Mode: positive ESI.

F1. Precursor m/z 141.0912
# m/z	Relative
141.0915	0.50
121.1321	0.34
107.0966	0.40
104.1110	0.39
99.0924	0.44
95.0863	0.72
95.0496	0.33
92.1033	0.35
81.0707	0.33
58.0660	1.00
Ion formula probably C8H13O2+. The spectrum may be mixed. Observed at 0.1 min. Collision energy 30.

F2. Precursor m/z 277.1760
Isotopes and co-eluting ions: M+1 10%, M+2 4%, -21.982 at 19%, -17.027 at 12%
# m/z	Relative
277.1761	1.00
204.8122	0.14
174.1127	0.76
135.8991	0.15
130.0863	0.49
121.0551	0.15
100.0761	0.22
Ion formula probably C12H25N2O5+. Estimated probability 0.81. Observed at 0.1 min. Collision energy 30.
Peak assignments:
  100.0761 = C5H10NO+
  130.0863 = C6H12NO2+
  174.1127 = C8H16NO3+
  277.1761 = C12H25N2O5+ precursor

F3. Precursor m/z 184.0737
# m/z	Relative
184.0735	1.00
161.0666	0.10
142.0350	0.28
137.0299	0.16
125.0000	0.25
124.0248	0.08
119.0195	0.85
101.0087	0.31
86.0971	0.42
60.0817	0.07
Composition C5H15NO4P+; not identified further. The spectrum may be mixed. Observed at 0.1 min. Collision energy 30.

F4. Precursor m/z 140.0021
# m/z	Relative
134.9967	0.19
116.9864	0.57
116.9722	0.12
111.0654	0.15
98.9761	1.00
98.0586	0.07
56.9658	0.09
Likely inorganic or metal-containing ion. Estimated probability 0.80. The spectrum may be mixed. Observed at 0.1 min. Collision energy 30.

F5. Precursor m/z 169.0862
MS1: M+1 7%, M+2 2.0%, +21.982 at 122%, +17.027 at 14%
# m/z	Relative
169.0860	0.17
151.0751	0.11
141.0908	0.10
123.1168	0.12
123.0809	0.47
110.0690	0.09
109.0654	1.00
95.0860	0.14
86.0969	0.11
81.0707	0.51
Neutral losses: CO to 141.0908, CH2O2 to 123.0809, C2H4O2 to 109.0654, C2H2O3 to 95.0860. Low-mass fragments fit 123.0809 C8H11O+, 109.0654 C7H9O+, 95.0860 C7H11+, 81.0707 C6H9+. Observed at 0.1 min. Collision energy 30.

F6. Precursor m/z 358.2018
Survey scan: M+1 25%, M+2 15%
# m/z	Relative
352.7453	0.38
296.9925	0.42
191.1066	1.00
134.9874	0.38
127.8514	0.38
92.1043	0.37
Ion formula probably C21H28NO4+. Some main peaks are unassigned, so the spectrum may be mixed. Observed at 0.1 min. Collision energy 30.

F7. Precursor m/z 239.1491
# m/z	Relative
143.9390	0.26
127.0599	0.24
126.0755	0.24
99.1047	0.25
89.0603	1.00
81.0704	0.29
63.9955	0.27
Composition C10H23O6+; not identified further. This scan alone may not settle the call. Estimated probability 0.94. The spectrum may be mixed. Observed at 0.1 min. Collision energy 30.
Peak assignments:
  63.9955 = C4O+•
  81.0704 = C6H9+
  89.0603 = C4H9O2+
Ranked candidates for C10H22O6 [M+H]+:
  pentaethylene glycol, OCCOCCOCCOCCOCCO: 0.40
  4-[2-[2-(2-hydroxyethoxy)ethoxy]ethoxy]butane-1,3-diol, OCCOCCOCCOCC(O)CCO: 0.03
  not listed: 0.57

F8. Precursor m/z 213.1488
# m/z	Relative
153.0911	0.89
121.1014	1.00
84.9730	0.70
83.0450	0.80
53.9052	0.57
Ion formula probably C12H21O3+. Some main peaks are unassigned, so the spectrum may be mixed. The spectrum may be mixed. Observed at 0.1 min. Collision energy 30.

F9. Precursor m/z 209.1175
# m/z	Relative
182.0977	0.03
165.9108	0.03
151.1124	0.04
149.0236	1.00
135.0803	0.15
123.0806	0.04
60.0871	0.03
Composition C12H17O3+; not identified further. Possibly formed in the source. Some main peaks are unassigned, so the spectrum may be mixed. The spectrum may be mixed. Observed at 0.1 min. Collision energy 30.

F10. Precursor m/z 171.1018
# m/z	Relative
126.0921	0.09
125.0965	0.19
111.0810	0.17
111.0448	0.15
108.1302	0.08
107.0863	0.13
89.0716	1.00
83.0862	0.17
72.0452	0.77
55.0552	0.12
Composition C9H15O3+; not identified further. The spectrum may be mixed. Observed at 0.1 min. Collision energy 30.

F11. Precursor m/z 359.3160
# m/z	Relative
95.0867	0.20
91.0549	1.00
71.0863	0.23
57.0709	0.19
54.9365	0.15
Ion formula probably C21H43O4+. This scan alone may not settle the call. Estimated probability 0.69. The spectrum may be mixed. Observed at 0.1 min. Collision energy 30.
Peak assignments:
  57.0709 = C4H9+
  71.0863 = C5H11+
  91.0549 = C7H7+
  95.0867 = C7H11+

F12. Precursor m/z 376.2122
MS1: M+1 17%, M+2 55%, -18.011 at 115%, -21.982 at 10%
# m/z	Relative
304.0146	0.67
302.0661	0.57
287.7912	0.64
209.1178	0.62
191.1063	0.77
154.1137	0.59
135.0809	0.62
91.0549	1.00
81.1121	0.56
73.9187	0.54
Likely Bisphenol A (2,3-dihydroxypropyl) glycidyl ether, CC(C)(c1ccc(OCC(O)CO)cc1)c1ccc(OCC2CO2)cc1 (C21H26O5, [M+NH4]+). Some main peaks are unassigned, so the spectrum may be mixed. Observed at 0.1 min. Collision energy 30.

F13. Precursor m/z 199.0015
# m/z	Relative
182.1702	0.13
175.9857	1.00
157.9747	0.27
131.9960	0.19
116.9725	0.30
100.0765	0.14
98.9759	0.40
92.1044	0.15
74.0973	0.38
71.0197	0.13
Likely inorganic or metal-containing ion. Estimated probability 0.80. The spectrum may be mixed. Observed at 0.1 min. Collision energy 30.

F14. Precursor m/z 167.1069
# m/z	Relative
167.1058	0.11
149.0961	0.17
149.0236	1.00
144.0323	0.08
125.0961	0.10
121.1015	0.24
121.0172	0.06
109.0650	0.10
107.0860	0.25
Composition C10H15O2+; not identified further. The spectrum may be mixed. Observed at 0.1 min. Collision energy 30.

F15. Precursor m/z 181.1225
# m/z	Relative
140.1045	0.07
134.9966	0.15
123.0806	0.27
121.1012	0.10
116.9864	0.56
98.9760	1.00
Composition C11H17O2+; not identified further. This ion alone may not settle the call. Some main peaks are unassigned, so the spectrum may be mixed. The spectrum may be mixed. Observed at 0.1 min. Collision energy 30.

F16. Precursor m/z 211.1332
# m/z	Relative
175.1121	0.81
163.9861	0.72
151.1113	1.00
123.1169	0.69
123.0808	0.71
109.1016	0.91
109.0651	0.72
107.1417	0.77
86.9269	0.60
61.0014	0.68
Ion formula probably C12H19O3+. Estimated probability 0.86. The spectrum may be mixed. Observed at 0.1 min. Collision energy 30.
Peak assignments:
  109.0651 = C7H9O+
  109.1016 = C8H13+
  123.0808 = C8H11O+ (C4H8O2 lost)
  123.1169 = C9H15+ (C3H4O3 lost)
  175.1121 = C12H15O+ (2 H2O lost)
Ranked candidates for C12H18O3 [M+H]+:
  5,9-dimethyl-3-oxodeca-4,8-dienoic acid, CC(C)=CCCC(C)=CC(=O)CC(=O)O: 0.17
  COC(=O)C1C(C)=CC(=O)CC1C(C)C: 0.04
  not listed: 0.79

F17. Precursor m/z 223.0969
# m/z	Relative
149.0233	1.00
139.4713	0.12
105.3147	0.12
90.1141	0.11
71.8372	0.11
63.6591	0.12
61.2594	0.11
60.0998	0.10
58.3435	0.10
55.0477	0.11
Composition C12H15O4+; not identified further. This scan alone may not settle the call. Estimated probability 0.90. The spectrum may be mixed. Observed at 0.1 min. Collision energy 30.
Peak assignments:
  149.0233 = C8H5O3+ (C4H10O lost)
Ranked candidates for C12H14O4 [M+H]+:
  Diethyl phthalate, CCOC(=O)c1ccccc1C(=O)OCC: 0.39
  Monobutyl phthalate, CCCCOC(=O)c1ccccc1C(=O)O: 0.23
  not listed: 0.38

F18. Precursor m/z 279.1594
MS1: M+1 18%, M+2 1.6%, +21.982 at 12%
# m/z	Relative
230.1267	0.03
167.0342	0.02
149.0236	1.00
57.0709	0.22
Tentatively Dibutyl phthalate, CCCCOC(=O)c1ccccc1C(=O)OCCCC or a related isomer (C16H22O4, [M+H]+). Class: Benzene and substituted derivatives. Estimated probability 0.55. Observed at 0.2 min. Collision energy 30.
Peak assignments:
  57.0709 = C4H9+
  149.0236 = C8H5O3+
Ranked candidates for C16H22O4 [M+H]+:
  Dibutyl phthalate, CCCCOC(=O)c1ccccc1C(=O)OCCCC: 0.55
  Diisobutyl phthalate, CC(C)COC(=O)c1ccccc1C(=O)OCC(C)C: 0.11
  not listed: 0.34

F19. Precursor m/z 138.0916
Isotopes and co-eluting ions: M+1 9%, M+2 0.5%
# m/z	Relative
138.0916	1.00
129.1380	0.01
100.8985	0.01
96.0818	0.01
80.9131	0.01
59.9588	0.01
Ion C8H12NO+, likely [M+H]+ of C8H11NO; structure open. Observed at 0.2 min. Collision energy 30.

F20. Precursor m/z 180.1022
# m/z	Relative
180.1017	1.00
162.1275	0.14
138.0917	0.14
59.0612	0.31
Ion formula probably C10H14NO2+. This scan alone may not settle the call. The spectrum may be mixed. Observed at 0.2 min. Collision energy 30.

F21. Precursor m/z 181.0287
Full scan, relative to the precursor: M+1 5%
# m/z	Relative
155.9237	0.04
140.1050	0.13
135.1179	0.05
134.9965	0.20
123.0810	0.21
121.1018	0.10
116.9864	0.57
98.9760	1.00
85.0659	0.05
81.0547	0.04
Likely inorganic or metal-containing ion. Estimated probability 0.80. Observed at 0.2 min. Collision energy 30.

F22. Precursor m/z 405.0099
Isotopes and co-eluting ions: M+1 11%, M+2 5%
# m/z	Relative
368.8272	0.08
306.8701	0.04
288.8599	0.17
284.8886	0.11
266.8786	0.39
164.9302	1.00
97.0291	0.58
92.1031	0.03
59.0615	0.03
Ion formula probably C9H15N2O12P2+. Some main peaks are unassigned, so the spectrum may be mixed. Observed at 0.2 min. Collision energy 30.

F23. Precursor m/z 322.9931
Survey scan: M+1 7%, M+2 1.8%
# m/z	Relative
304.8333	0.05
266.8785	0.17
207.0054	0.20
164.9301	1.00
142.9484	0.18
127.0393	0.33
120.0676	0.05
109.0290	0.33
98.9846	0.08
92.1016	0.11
Composition C6H13O11P2+; not identified further. Some main peaks are unassigned, so the spectrum may be mixed. Observed at 0.2 min. Collision energy 30.

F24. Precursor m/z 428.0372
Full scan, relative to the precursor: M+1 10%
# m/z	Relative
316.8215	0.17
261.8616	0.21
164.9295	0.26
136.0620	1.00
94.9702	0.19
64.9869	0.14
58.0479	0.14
Tentatively Adenosine 3',5'-diphosphate, Nc1ncnc2c1ncn2C1OC(COP(=O)(O)O)C(OP(=O)(O)O)C1O or a related isomer (C10H15N5O10P2, [M+H]+). Estimated probability 0.66. Observed at 0.2 min. Collision energy 30.
Peak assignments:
  64.9869 = HO4+
Ranked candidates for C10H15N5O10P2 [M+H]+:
  Adenosine 3',5'-diphosphate, Nc1ncnc2c1ncn2C1OC(COP(=O)(O)O)C(OP(=O)(O)O)C1O: 0.30
  Adenosine 5'-diphosphate, Nc1ncnc2c1ncn2C1OC(COP(=O)(O)OP(=O)(O)O)C(O)C1O: 0.06
  adenosine-2'-5'-diphosphate, Nc1ncnc2c1ncn2C1OC(COP(=O)(O)O)C(O)C1OP(=O)(O)O: 0.06
  not listed: 0.58

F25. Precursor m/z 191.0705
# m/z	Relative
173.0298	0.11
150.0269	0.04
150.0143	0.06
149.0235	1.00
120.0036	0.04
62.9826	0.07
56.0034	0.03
Ion formula probably C11H11O3+. Estimated probability 0.53. The spectrum may be mixed. Observed at 0.2 min. Collision energy 30.
Peak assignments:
  149.0235 = C8H5O3+ (C3H6 lost)
Ranked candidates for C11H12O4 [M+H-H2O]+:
  2-propoxycarbonylbenzoic acid, CCCOC(=O)c1ccccc1C(=O)O: 0.12
  not listed: 0.88

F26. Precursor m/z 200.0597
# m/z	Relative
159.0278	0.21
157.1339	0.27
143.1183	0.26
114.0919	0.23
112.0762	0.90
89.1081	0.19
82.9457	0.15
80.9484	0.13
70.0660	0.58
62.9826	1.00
Reads as calcium adduct ion (CaC7H14NO3+). This scan alone may not settle the call. Estimated probability 0.77. Observed at 0.2 min. Collision energy 30.

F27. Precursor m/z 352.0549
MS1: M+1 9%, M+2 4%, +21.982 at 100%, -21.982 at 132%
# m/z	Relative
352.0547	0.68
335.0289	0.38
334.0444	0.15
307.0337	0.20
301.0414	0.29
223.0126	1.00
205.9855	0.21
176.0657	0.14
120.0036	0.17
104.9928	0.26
Neutral losses: NH3 to 335.0289, C5H7NO3 to 223.0126. Observed at 0.2 min. Collision energy 30.

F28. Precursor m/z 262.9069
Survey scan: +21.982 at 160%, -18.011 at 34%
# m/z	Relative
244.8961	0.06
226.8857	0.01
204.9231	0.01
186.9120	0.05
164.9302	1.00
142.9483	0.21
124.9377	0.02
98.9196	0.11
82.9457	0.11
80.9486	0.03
Likely inorganic or metal-containing ion. Estimated probability 0.80. Observed at 0.2 min. Collision energy 30.

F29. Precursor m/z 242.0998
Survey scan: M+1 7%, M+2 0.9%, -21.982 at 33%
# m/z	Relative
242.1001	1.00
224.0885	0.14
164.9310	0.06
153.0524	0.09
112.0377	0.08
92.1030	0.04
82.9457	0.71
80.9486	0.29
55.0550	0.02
Ion formula probably C9H17NNaO5+. The call may need more than this one scan. Observed at 0.2 min. Collision energy 30.

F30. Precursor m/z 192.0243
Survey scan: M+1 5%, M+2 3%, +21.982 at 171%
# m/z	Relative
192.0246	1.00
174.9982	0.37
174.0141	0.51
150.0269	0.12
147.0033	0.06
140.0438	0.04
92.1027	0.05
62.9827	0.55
Neutral losses: NH3 to 174.9982, H2O to 174.0141, CH3NO to 147.0033, C5H7NO3 to 62.9827. Observed at 0.2 min. Collision energy 30.

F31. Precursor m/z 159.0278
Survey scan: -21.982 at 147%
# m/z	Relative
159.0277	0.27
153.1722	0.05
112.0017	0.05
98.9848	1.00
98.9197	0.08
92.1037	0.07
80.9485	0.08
Composition C5H4N4NaO+; not identified further. This ion alone may not settle the call. Observed at 0.2 min. Collision energy 30.

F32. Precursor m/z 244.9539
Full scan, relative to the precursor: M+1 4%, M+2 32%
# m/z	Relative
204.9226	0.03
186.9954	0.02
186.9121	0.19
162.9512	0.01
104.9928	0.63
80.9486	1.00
Likely inorganic or metal-containing ion. Estimated probability 0.80. Observed at 0.2 min. Collision energy 30.

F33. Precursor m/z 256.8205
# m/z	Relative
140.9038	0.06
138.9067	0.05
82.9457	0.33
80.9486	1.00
Likely inorganic or metal-containing ion. Estimated probability 0.80. Observed at 0.2 min. Collision energy 30.

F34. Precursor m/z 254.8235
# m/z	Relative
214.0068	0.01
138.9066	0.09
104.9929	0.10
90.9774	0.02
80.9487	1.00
Likely inorganic or metal-containing ion. Estimated probability 0.80. Observed at 0.2 min. Collision energy 30.

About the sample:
Sample origin: Homo sapiens
MS platform: Thermo Q Exactive Orbitrap
Run details: material: melanoma cells; method: positive ion mode, C18 reversed phase; strain: A375; extract: methanol; chromatography: Reversed phase; Phenomenex Kinetex C18 (30 x 2.1mm,1.7 um)
Title: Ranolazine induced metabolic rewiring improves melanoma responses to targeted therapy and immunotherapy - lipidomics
